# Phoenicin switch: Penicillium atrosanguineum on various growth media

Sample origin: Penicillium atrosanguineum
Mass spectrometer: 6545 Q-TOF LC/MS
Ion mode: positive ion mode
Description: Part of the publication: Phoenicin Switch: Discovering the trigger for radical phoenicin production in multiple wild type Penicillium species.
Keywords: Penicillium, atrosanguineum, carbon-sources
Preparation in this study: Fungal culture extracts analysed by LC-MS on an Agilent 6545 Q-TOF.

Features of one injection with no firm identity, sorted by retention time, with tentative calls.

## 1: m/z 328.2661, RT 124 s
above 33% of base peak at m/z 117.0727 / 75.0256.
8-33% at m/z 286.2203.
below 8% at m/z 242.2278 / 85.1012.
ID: Precursor loses C3H6 to 286.2203. Tentative formulas, best first: C19H38NOS+, score 0.25.

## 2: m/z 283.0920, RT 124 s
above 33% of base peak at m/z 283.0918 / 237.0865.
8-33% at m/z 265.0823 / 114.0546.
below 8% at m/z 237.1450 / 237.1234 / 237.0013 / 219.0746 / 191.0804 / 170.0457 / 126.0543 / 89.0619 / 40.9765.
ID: Likely formula C12H14N2O6 ([M+H]+, ion C12H15N2O6+). A better scan would help confirm this. Estimated probability 0.73.
Peak formulas, by exact mass: 114.0546 C5H8NO2+; 126.0543 C6H8NO2+; 191.0804 C10H11N2O2+; 237.0865 C11H13N2O4+; 265.0823 C12H13N2O5+; 283.0918 C12H15N2O6+ (precursor)

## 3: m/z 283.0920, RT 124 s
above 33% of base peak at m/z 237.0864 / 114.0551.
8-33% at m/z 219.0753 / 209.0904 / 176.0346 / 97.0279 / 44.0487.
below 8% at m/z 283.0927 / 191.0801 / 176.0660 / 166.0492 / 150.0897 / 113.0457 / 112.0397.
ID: Likely formula C12H14N2O6 ([M+H]+, ion C12H15N2O6+). A better scan would help confirm this. Estimated probability 0.72.
Peak formulas, by exact mass: 44.0487 C2H6N+; 97.0279 C5H5O2+; 112.0397 C5H6NO2+; 114.0551 C5H8NO2+; 166.0492 C8H8NO3+; 176.0346 C9H6NO3+; 191.0801 C10H11N2O2+; 219.0753 C11H11N2O3+; 237.0864 C11H13N2O4+; 283.0927 C12H15N2O6+ (precursor)

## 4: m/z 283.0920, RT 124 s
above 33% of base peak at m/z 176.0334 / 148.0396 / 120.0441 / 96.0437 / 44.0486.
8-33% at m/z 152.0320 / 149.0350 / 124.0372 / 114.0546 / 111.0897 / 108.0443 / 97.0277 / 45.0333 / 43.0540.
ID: Tentative composition C12H15N2O6+. Estimated probability 0.55.
Ranked candidates: 0.14 C#CCn1cc(C2OC(CO)C(O)C2O)c(=O)[nH]c1=O as [M+H]+; 0.05 CC#Cn1cc(C2OC(CO)C(O)C2O)c(=O)[nH]c1=O as [M+H]+; 0.03 4,5-Dimethoxy-2 nitrobenzylserine, COc1cc(COCC(N)C(=O)O)c([N+](=O)[O-])cc1OC as [M+H-H2O]+; 0.78 something else
Peak formulas, by exact mass: 43.0540 C3H7+; 44.0486 C2H6N+; 45.0333 C2H5O+; 96.0437 C5H6NO+; 97.0277 C5H5O2+; 108.0443 C6H6NO+; 114.0546 C5H8NO2+; 120.0441 C7H6NO+; 148.0396 C8H6NO2+; 149.0350 C7H5N2O2+; 176.0334 C9H6NO3+

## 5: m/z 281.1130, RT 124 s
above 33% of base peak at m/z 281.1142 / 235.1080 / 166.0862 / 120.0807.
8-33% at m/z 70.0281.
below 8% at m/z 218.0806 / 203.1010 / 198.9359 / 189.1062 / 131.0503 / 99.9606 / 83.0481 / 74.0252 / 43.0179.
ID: [M+H]+ of C13H16N2O5; best candidate, uncertain: beta-aspartyl-phenylalanine, NC(CC(=O)NC(Cc1ccccc1)C(=O)O)C(=O)O. Estimated probability 0.60.
Ranked candidates for C13H16N2O5 [M+H]+: 0.60 beta-aspartyl-phenylalanine, NC(CC(=O)NC(Cc1ccccc1)C(=O)O)C(=O)O; 0.05 Asp-Phe, NC(CC(=O)O)C(=O)NC(Cc1ccccc1)C(=O)O; 0.35 something else
Peak formulas, by exact mass: 43.0179 C2H3O+; 70.0281 C3H4NO+; 83.0481 C5H7O+; 120.0807 C8H10N+; 166.0862 C9H12NO2+; 218.0806 C12H12NO3+; 235.1080 C12H15N2O3+; 281.1142 C13H17N2O5+ (precursor)

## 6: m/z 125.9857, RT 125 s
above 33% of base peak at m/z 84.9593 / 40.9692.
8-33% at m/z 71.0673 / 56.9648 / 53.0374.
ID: Reads as inorganic or metal-containing ion. Estimated probability 0.80.

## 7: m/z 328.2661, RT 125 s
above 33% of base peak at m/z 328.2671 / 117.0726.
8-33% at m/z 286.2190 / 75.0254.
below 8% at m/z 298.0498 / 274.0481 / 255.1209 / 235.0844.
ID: Precursor loses C3H6 to 286.2190. Tentative formulas, best first: C19H38NOS+, score 0.31.

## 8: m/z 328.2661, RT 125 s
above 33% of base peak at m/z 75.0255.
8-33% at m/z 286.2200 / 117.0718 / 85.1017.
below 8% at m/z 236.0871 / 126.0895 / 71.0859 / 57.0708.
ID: Precursor loses C3H6 to 286.2200. Fragments with one fitting formula: 85.1017 C6H13+. Tentative formulas, best first: C19H38NOS+, score 0.27.

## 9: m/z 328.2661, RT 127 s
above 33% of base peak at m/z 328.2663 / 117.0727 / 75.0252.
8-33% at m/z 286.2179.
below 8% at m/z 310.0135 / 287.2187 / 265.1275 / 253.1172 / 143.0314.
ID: Precursor loses C3H6 to 286.2179. Tentative formulas, best first: C19H38NOS+, score 0.36.

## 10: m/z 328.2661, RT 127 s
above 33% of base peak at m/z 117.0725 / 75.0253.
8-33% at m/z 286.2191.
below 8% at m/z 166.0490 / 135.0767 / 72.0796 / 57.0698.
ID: Precursor loses C3H6 to 286.2191. Tentative formulas, best first: C19H38NOS+, score 0.35.

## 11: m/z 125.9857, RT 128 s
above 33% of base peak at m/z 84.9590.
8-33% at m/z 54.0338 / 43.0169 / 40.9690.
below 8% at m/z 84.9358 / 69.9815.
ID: Reads as calcium adduct ion (CaC3H4NO2+). Estimated probability 0.75.

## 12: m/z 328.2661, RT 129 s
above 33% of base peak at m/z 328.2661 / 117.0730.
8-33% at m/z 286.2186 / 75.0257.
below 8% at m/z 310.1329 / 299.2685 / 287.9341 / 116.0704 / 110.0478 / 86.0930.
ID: Precursor loses C3H6 to 286.2186. Tentative formulas, best first: C19H38NOS+, score 0.31.

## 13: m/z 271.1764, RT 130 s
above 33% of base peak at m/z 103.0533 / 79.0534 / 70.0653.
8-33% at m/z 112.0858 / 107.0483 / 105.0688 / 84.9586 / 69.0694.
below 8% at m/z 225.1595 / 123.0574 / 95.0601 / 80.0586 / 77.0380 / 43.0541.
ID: Likely formula C12H22N4O3 ([M+H]+, ion C12H23N4O3+). A better scan would help confirm this. Estimated probability 0.86.
Peak formulas, by exact mass: 43.0541 C3H7+; 69.0694 C5H9+; 70.0653 C4H8N+; 77.0380 C6H5+; 79.0534 C6H7+; 95.0601 C5H7N2+; 103.0533 C8H7+; 105.0688 C8H9+; 107.0483 C7H7O+; 112.0858 C5H10N3+

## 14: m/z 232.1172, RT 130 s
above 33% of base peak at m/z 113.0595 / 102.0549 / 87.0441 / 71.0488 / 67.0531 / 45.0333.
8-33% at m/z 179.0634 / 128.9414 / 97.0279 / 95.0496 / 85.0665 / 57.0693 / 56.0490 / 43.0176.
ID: Likely formula C10H17NO5 ([M+H]+, ion C10H18NO5+). Estimated probability 0.87.
Ranked candidates for C10H17NO5 [M+H]+: 0.18 CC(=CC(=O)N(O)CCCC(=O)O)CCO (in silico); 0.82 something else
Peak formulas, by exact mass: 43.0176 C2H3O+; 45.0333 C2H5O+; 56.0490 C3H6N+; 57.0693 C4H9+; 67.0531 C5H7+; 71.0488 C4H7O+; 87.0441 C4H7O2+; 95.0496 C6H7O+; 97.0279 C5H5O2+; 102.0549 C4H8NO2+; 113.0595 C6H9O2+

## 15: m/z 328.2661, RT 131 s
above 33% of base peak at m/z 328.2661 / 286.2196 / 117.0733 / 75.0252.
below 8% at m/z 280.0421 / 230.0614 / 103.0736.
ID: Precursor loses C3H6 to 286.2196. Tentative formulas, best first: C19H38NOS+, score 0.30.

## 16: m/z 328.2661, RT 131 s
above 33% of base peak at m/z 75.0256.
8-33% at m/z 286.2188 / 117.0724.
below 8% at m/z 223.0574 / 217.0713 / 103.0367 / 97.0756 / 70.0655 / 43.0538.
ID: Precursor loses C3H6 to 286.2188. Tentative formulas, best first: C19H38NOS+, score 0.31.

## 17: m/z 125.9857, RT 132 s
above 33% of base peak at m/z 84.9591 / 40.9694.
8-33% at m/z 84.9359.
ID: Reads as inorganic or metal-containing ion. Estimated probability 0.80.

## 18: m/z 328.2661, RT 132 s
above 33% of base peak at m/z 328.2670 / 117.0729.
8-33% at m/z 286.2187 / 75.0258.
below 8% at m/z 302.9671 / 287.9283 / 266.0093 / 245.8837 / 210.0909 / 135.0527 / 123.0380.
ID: Precursor loses C3H6 to 286.2187. Tentative formulas, best first: C19H38NOS+, score 0.23.

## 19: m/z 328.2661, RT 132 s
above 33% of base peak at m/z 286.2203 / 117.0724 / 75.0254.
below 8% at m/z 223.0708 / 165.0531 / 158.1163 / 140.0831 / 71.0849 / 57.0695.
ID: Precursor loses C3H6 to 286.2203. Fragments with one fitting formula: 57.0695 C4H9+. Tentative formulas, best first: C19H38NOS+, score 0.37.

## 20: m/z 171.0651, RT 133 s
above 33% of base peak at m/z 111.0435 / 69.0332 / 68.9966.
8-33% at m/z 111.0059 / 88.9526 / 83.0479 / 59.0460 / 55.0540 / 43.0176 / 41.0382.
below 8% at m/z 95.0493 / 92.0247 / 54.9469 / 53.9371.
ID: Likely formula C8H10O4 ([M+H]+, ion C8H11O4+). Estimated probability 0.89.
Ranked candidates for C8H10O4 [M+H]+: 0.06 [(1E,3E)-4-acetyloxybuta-1,3-dienyl] acetate, CC(=O)OC=CC=COC(C)=O; 0.05 4-acetyloxybut-2-ynyl acetate, CC(=O)OCC#CCOC(C)=O; 0.04 (5-methyl-2-methylidene-1,3-dioxol-4-yl)methyl acetate, C=C1OC(C)=C(COC(C)=O)O1; 0.04 (5-methylidene-2-oxooxan-4-yl) acetate, C=C1COC(=O)CC1OC(C)=O; 0.81 something else
Peak formulas, by exact mass: 41.0382 C3H5+; 43.0176 C2H3O+; 55.0540 C4H7+; 68.9966 C3HO2+; 69.0332 C4H5O+; 95.0493 C6H7O+; 111.0435 C6H7O2+

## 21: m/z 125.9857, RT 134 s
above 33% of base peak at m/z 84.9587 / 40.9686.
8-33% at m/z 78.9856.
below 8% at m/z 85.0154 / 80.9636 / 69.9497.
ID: Reads as inorganic or metal-containing ion. Estimated probability 0.65.

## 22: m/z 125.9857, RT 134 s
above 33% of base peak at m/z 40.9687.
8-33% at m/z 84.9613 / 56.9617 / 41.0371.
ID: Reads as inorganic or metal-containing ion. Estimated probability 0.80.

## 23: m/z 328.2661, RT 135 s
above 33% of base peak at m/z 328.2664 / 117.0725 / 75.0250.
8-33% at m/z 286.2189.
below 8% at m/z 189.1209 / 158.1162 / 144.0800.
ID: Precursor loses C3H6 to 286.2189.

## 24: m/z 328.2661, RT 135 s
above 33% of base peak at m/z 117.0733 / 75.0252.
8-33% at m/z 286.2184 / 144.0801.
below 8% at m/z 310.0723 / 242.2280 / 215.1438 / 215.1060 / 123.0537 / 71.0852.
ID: Precursor loses C3H6 to 286.2184. Fragments with one fitting formula: 71.0852 C5H11+. Tentative formulas, best first: C19H38NOS+, score 0.34.

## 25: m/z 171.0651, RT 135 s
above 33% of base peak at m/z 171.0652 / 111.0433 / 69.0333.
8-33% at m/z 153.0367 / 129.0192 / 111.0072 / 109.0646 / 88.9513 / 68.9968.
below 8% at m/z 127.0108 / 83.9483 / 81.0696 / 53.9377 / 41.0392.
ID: Likely formula C8H10O4 ([M+H]+, ion C8H11O4+). Estimated probability 0.86.
Ranked candidates for C8H10O4 [M+H]+: 0.06 [(1E,3E)-4-acetyloxybuta-1,3-dienyl] acetate, CC(=O)OC=CC=COC(C)=O; 0.05 4-acetyloxybut-2-ynyl acetate, CC(=O)OCC#CCOC(C)=O; 0.04 (5-methyl-2-methylidene-1,3-dioxol-4-yl)methyl acetate, C=C1OC(C)=C(COC(C)=O)O1; 0.04 (5-methylidene-2-oxooxan-4-yl) acetate, C=C1COC(=O)CC1OC(C)=O; 0.81 something else
Peak formulas, by exact mass: 41.0392 C3H5+; 68.9968 C3HO2+; 69.0333 C4H5O+; 81.0696 C6H9+; 109.0646 C7H9O+; 111.0072 C5H3O3+; 111.0433 C6H7O2+; 171.0652 C8H11O4+ (precursor)

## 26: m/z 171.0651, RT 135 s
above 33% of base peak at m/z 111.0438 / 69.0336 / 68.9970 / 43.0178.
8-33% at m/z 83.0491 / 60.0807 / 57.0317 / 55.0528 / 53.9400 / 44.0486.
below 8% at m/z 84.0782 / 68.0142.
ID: Likely formula C8H10O4 ([M+H]+, ion C8H11O4+). Estimated probability 0.87.
Ranked candidates for C8H10O4 [M+H]+: 0.06 [(1E,3E)-4-acetyloxybuta-1,3-dienyl] acetate, CC(=O)OC=CC=COC(C)=O; 0.05 4-acetyloxybut-2-ynyl acetate, CC(=O)OCC#CCOC(C)=O; 0.04 (5-methyl-2-methylidene-1,3-dioxol-4-yl)methyl acetate, C=C1OC(C)=C(COC(C)=O)O1; 0.04 (5-methylidene-2-oxooxan-4-yl) acetate, C=C1COC(=O)CC1OC(C)=O; 0.81 something else
Peak formulas, by exact mass: 43.0178 C2H3O+; 68.9970 C3HO2+; 69.0336 C4H5O+; 83.0491 C5H7O+; 111.0438 C6H7O2+

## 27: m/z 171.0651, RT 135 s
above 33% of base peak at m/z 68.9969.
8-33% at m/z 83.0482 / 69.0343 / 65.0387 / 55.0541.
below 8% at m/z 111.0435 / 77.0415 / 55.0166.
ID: Likely formula C8H10O4 ([M+H]+, ion C8H11O4+). Estimated probability 0.90.
Ranked candidates for C8H10O4 [M+H]+: 0.07 methyl 4-cyclopropyl-2,4-dioxobutanoate, COC(=O)C(=O)CC(=O)C1CC1; 0.05 methyl 2-hydroxy-4-oxocyclohex-2-ene-1-carboxylate, COC(=O)C1CCC(=O)C=C1O; 0.03 methyl 2,6-dioxocyclohexane-1-carboxylate, COC(=O)C1C(=O)CCCC1=O; 0.85 something else
Peak formulas, by exact mass: 55.0541 C4H7+; 65.0387 C5H5+; 68.9969 C3HO2+; 69.0343 C4H5O+; 83.0482 C5H7O+; 111.0435 C6H7O2+

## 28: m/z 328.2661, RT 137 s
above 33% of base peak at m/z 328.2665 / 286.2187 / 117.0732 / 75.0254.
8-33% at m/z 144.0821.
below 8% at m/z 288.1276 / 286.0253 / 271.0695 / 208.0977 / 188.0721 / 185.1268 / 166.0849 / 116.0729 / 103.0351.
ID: Precursor loses C3H6 to 286.2187. Tentative formulas, best first: C19H38NOS+, score 0.25.

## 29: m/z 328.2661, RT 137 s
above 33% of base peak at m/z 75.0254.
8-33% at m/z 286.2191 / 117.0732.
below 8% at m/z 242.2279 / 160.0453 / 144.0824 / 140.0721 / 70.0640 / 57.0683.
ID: Precursor loses C3H6 to 286.2191. Tentative formulas, best first: C19H38NOS+, score 0.32.
